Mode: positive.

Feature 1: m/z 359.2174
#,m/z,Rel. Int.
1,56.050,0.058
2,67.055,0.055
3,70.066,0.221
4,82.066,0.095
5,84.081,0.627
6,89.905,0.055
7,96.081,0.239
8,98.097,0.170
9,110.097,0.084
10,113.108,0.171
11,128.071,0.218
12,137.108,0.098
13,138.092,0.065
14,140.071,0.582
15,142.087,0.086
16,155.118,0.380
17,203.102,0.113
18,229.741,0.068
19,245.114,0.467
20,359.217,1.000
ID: Ranked ion formulas (unconfirmed): C17H31N2O6+ (score 0.78, explains 82%). If right, neutral C17H30N2O6, [M+H]+. If C17H31N2O6+: main product ions: 245.114 C10H17N2O5+, 155.118 C8H15N2O+, 142.087 C7H12NO2+, 140.071 C7H10NO2+, 138.092 C8H12NO+, 137.108 C8H13N2+, 128.071 C6H10NO2+, 113.108 C6H13N2+, 110.097 C7H12N+, 98.097 C6H12N+, 96.081 C6H10N+, 84.081 C5H10N+, 82.066 C5H8N+, 70.066 C4H8N+, 67.055 C5H7+, 56.050 C3H6N+. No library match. Eluted at 303 s.

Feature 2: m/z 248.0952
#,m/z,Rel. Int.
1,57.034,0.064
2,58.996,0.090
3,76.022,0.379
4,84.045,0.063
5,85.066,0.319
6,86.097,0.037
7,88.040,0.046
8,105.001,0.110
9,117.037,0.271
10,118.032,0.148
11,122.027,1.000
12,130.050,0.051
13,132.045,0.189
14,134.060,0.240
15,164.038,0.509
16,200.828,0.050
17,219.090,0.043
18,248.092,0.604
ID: Ranked ion formulas (unconfirmed): C10H18NO4S+ (score 0.86, explains 82%). If C10H18NO4S+: peaks explained: 164.038 C5H10NO3S+, 134.060 C8H8NO+, 132.045 C8H6NO+, 130.050 C5H8NO3+, 122.027 C3H8NO2S+, 118.032 C4H8NOS+, 117.037 C5H9OS+, 105.001 C3H5O2S+, 88.040 C3H6NO2+, 85.066 C5H9O+, 84.045 C4H6NO+, 76.022 C2H6NS+, 58.996 C2H3S+, 57.034 C3H5O+. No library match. Eluted at 304 s.

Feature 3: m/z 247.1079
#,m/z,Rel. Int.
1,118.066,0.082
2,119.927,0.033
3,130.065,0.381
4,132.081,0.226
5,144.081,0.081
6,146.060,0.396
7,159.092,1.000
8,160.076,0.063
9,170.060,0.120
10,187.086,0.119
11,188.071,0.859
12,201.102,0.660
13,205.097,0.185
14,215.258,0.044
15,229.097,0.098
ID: Likely N-Acetyltryptophan, CC(=O)NC(Cc1c[nH]c2ccccc12)C(=O)O (C13H14N2O3, [M+H]+). Eluted at 325 s.
Ranked candidates for C13H14N2O3 [M+H]+: N-Acetyltryptophan, CC(=O)NC(Cc1c[nH]c2ccccc12)C(=O)O, p=0.89 | not listed, p=0.11
Peaks: 229.097 C13H13N2O2+ (loss of H2O) | 205.097 C11H13N2O2+ (loss of C2H2O) | 201.102 C12H13N2O+ (loss of CH2O2) | 188.071 C11H10NO2+ from *C(Cc1c[nH]c2ccccc12)C(=O)O | 170.060 C11H8NO+ (loss of C2H7NO2) | 160.076 C10H10NO+ (loss of C3H5NO2) | 159.092 C10H11N2+ tryptophan immonium | 146.060 C9H8NO+ | 144.081 C10H10N+ | 132.081 C9H10N+ from *Cc1c[nH]c2ccccc12 | 130.065 C9H8N+ indolylmethyl (quinolinium) | 118.066 C8H8N+ from *c1c[nH]c2ccccc12

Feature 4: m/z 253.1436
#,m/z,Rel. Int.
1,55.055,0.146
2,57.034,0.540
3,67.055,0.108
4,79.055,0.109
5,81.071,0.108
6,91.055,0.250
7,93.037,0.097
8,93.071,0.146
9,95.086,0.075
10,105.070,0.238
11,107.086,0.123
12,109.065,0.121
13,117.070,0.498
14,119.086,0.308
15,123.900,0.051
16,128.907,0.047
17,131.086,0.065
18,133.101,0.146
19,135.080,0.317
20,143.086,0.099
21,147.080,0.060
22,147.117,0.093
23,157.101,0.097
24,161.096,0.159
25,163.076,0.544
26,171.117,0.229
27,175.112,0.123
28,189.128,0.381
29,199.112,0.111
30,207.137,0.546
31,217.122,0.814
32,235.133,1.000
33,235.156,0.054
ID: Likely formula C14H20O4 ([M+H]+, ion C14H21O4+). Eluted at 327 s.
Peaks: 217.122 C14H17O2+ (loss of 2 H2O) | 199.112 C14H15O+ (loss of 3 H2O) | 189.128 C13H17O+ (loss of CH2O2 + H2O) | 175.112 C12H15O+ (loss of C2H6O3) | 171.117 C13H15+ (loss of CH6O4) | 163.076 C10H11O2+ (loss of C4H10O2) | 161.096 C11H13O+ (loss of C3H8O3) | 147.117 C11H15+ | 143.086 C11H11+ | 135.080 C9H11O+ | 133.101 C10H13+ | 131.086 C10H11+ | 119.086 C9H11+ | 117.070 C9H9+ | 109.065 C7H9O+ | 107.086 C8H11+ | 105.070 C8H9+ | 95.086 C7H11+ | 93.071 C7H9+ | 91.055 C7H7+ | 81.071 C6H9+ | 79.055 C6H7+ | 67.055 C5H7+ | 57.034 C3H5O+ | 55.055 C4H7+

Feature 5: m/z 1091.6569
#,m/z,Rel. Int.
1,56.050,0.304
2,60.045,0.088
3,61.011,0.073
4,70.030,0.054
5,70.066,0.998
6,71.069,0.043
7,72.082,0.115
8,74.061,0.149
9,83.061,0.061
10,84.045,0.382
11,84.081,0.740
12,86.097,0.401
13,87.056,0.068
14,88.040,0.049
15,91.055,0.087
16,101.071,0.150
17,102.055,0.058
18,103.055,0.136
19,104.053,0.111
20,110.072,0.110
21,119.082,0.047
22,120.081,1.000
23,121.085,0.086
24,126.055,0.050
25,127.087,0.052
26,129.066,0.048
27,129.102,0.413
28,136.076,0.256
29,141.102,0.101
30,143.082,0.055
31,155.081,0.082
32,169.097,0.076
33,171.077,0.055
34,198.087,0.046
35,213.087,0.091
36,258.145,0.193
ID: By mass alone: 171.077 C7H11N2O3+, 143.082 C6H11N2O2+, 126.055 C6H8NO2+, 120.081 C8H10N+, 110.072 C5H8N3+, 103.055 C8H7+, 102.055 C4H8NO2+, 101.071 C4H9N2O+, 91.055 C7H7+, 87.056 C3H7N2O+, 86.097 C5H12N+, 84.081 C5H10N+, 84.045 C4H6NO+, 83.061 C4H7N2+, 74.061 C3H8NO+, 72.082 C4H10N+, 70.066 C4H8N+, 70.030 C3H4NO+, 60.045 C2H6NO+, 56.050 C3H6N+. No confident formula. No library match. Eluted at 343 s.

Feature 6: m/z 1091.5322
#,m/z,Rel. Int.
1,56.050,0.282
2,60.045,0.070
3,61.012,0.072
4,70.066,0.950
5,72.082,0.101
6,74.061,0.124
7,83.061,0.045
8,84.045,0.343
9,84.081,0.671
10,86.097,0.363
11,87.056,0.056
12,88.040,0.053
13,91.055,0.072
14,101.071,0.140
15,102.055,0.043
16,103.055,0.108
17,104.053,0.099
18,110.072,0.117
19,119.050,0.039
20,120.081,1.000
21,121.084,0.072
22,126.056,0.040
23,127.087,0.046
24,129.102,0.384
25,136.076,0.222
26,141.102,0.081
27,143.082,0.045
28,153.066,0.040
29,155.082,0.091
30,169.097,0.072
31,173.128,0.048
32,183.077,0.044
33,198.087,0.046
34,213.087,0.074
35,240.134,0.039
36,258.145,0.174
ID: By mass alone: 129.102 C6H13N2O+, 120.081 C8H10N+, 110.072 C5H8N3+, 103.055 C8H7+, 101.071 C4H9N2O+, 91.055 C7H7+, 88.040 C3H6NO2+, 87.056 C3H7N2O+, 86.097 C5H12N+, 84.081 C5H10N+, 84.045 C4H6NO+, 74.061 C3H8NO+, 72.082 C4H10N+, 70.066 C4H8N+, 60.045 C2H6NO+, 56.050 C3H6N+. No confident formula. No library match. Eluted at 343 s.

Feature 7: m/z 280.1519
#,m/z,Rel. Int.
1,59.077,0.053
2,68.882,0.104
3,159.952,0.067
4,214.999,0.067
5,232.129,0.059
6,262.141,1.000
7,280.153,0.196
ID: Best ion formula, uncertain: C13H23NNaO4+. Eluted at 345 s.

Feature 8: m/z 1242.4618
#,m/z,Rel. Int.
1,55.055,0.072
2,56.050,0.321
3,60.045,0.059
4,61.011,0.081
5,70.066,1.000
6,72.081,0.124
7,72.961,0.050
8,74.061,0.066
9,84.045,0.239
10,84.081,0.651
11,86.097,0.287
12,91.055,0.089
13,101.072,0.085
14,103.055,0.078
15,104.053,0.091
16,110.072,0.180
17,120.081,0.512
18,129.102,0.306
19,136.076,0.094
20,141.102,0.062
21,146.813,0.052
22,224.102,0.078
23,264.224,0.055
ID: By mass alone: 136.076 C8H10NO+, 129.102 C6H13N2O+, 120.081 C8H10N+, 110.072 C5H8N3+, 103.055 C8H7+, 101.072 C4H9N2O+, 91.055 C7H7+, 86.097 C5H12N+, 84.081 C5H10N+, 84.045 C4H6NO+, 74.061 C3H8NO+, 72.081 C4H10N+, 70.066 C4H8N+, 60.045 C2H6NO+. No confident formula. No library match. Eluted at 355 s.

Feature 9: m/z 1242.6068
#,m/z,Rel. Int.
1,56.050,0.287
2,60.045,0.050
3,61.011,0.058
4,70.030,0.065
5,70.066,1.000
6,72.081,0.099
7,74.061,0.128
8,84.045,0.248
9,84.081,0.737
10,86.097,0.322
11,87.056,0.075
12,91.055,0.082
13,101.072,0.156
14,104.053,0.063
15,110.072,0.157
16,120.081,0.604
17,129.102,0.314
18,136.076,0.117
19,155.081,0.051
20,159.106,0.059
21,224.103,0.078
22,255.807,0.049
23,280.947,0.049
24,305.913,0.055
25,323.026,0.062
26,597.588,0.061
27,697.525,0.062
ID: By mass alone: 136.076 C8H10NO+, 120.081 C8H10N+, 110.072 C5H8N3+, 101.072 C4H9N2O+, 91.055 C7H7+, 87.056 C3H7N2O+, 86.097 C5H12N+, 84.081 C5H10N+, 84.045 C4H6NO+, 74.061 C3H8NO+, 72.081 C4H10N+, 70.066 C4H8N+, 70.030 C3H4NO+, 60.045 C2H6NO+. No confident formula. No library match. Eluted at 356 s.

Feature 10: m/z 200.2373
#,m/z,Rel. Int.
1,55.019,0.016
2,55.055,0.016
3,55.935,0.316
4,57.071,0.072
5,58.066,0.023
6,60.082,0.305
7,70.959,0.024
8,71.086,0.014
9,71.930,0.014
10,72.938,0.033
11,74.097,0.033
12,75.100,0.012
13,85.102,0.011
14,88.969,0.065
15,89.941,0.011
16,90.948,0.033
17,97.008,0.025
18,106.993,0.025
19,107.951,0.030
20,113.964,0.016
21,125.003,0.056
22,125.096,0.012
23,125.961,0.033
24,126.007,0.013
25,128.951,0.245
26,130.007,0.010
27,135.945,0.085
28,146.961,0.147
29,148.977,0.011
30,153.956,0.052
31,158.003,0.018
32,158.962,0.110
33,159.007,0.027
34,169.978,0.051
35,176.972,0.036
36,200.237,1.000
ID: Best ion formula, uncertain: C13H30N+. The call may need more than this one scan. Eluted at 372 s.

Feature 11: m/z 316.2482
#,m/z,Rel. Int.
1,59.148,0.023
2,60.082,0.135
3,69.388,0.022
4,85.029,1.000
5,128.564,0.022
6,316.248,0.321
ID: The ion is C17H34NO4+. Eluted at 379 s.
Peaks: 316.248 C17H34NO4+ precursor | 85.029 C4H5O2+ | 60.082 C3H10N+

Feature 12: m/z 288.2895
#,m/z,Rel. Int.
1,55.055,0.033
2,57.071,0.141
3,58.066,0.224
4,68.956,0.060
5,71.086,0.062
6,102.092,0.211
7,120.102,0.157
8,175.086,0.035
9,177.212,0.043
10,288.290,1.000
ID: Likely formula C17H38NO2 ([M]+, ion C17H38NO2+). Eluted at 407 s.
Ranked candidates for C17H38NO2 [M]+: dodecyl-bis(2-hydroxyethyl)-methylazanium, CCCCCCCCCCCC[N+](C)(CCO)CCO, p=0.50 | 2,3-dihydroxypropyl-dodecyl-dimethylazanium, CCCCCCCCCCCC[N+](C)(C)CC(O)CO, p=0.06 | not listed, p=0.44
Peaks: 288.290 C17H38NO2+ precursor | 120.102 C5H14NO2+ | 102.092 C5H12NO+ | 71.086 C5H11+ | 58.066 C3H8N+ | 57.071 C4H9+ | 55.055 C4H7+

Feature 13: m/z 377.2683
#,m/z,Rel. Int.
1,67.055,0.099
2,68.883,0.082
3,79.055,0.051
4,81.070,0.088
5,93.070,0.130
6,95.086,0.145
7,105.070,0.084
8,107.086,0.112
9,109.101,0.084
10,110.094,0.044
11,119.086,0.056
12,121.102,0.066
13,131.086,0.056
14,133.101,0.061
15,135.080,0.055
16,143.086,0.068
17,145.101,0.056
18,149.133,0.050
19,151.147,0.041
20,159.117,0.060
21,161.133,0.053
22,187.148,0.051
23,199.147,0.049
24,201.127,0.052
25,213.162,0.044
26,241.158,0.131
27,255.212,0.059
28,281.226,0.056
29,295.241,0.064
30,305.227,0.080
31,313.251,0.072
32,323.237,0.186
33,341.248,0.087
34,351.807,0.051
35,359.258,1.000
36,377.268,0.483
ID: The ion is C23H37O4+. Eluted at 465 s.

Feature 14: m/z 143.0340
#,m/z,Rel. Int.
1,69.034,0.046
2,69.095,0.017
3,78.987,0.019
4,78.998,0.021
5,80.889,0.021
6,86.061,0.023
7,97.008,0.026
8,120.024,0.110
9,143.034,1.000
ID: Precursor loses C2H2O3 to 69.034. By mass alone: 69.034 C4H5O+. No confident formula. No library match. Eluted at 563 s.

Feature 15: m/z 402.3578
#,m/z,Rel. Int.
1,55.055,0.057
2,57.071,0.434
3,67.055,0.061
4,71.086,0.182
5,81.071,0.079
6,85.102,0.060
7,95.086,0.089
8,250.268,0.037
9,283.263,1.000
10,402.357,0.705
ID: By mass alone: 95.086 C7H11+, 85.102 C6H13+, 81.071 C6H9+, 71.086 C5H11+, 67.055 C5H7+, 57.071 C4H9+. No confident formula. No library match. Eluted at 583 s.

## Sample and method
Sample origin: Mus musculus domesticus
Mass spectrometer: Q Exactive
Study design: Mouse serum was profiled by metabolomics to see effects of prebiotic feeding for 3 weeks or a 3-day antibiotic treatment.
Material: serum
Dataset: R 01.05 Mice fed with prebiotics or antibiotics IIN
Tags: Mice serum, antibiotics, prebiotics
